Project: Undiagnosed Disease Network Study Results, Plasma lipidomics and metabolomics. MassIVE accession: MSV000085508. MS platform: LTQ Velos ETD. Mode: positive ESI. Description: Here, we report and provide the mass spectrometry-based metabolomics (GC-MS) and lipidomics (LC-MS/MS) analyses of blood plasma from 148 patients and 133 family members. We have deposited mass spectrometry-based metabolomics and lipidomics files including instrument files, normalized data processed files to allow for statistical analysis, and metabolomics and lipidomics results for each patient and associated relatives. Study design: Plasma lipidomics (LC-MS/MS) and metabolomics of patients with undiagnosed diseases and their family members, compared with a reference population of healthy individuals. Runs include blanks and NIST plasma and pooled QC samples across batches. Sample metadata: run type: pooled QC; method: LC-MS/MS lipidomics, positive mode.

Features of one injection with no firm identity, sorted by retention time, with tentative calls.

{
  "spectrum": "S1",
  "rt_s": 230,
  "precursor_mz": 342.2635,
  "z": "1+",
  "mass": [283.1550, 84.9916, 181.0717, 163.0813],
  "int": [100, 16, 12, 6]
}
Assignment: Tentative composition C19H36NO4+. This scan alone may not settle the call. Some main peaks are unassigned, so the spectrum may be mixed.

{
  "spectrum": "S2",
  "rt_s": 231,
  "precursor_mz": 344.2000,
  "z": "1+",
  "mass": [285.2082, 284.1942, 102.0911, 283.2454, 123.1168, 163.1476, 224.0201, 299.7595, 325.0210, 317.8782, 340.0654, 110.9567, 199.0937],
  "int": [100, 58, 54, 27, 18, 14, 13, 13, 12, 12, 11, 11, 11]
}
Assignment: By mass alone: 163.1476 C12H19+, 123.1168 C9H15+, 102.0911 C5H12NO+.

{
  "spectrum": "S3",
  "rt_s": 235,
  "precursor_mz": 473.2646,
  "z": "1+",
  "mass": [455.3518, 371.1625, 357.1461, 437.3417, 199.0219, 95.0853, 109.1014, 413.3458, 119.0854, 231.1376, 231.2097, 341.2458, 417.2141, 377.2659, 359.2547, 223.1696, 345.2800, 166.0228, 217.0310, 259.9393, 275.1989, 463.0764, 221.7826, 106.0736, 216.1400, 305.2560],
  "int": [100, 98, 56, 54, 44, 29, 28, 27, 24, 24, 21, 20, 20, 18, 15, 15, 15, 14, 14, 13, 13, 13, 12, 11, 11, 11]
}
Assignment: By mass alone: 119.0854 C9H11+, 109.1014 C8H13+, 95.0853 C7H11+.

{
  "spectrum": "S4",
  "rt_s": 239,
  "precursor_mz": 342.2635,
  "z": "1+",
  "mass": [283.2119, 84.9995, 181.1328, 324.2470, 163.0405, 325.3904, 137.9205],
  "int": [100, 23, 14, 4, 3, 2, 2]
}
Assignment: Composition C19H36NO4+; not identified further. This scan alone may not settle the call.

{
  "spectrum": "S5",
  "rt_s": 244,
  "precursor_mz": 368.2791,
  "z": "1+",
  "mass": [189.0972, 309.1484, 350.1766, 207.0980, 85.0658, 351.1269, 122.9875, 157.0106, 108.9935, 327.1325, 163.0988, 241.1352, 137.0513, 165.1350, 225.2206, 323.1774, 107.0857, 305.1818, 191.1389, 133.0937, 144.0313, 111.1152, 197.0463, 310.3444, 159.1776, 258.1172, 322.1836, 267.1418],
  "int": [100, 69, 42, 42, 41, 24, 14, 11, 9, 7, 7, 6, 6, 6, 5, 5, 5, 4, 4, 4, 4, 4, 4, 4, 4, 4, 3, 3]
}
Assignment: Tentative composition C21H38NO4+. Some main peaks are unassigned, so the spectrum may be mixed.

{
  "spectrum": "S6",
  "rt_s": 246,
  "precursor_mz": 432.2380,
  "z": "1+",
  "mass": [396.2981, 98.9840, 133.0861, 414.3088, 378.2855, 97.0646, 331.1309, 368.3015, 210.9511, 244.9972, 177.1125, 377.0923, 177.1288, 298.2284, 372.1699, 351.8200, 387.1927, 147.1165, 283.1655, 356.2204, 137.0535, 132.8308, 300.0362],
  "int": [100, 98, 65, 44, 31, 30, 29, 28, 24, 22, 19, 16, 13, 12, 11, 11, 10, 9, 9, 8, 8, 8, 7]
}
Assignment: By mass alone: 147.1165 C11H15+, 133.0861 C6H13O3+.

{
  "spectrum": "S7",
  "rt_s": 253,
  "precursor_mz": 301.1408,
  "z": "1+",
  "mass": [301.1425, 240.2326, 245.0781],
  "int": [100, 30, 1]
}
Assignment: Composition C16H22NaO4+; not identified further. Another ion of the same compound would help confirm this.

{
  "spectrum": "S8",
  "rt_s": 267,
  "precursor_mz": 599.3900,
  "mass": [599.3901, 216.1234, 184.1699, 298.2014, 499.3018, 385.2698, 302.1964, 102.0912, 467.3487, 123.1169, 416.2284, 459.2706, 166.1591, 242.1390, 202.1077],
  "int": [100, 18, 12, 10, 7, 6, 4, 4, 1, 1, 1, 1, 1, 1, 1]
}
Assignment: By mass alone: 123.1169 C9H15+, 102.0912 C5H12NO+. Candidate ion formulas, none certain: C31H55N2O9+ (100% of fragment height).
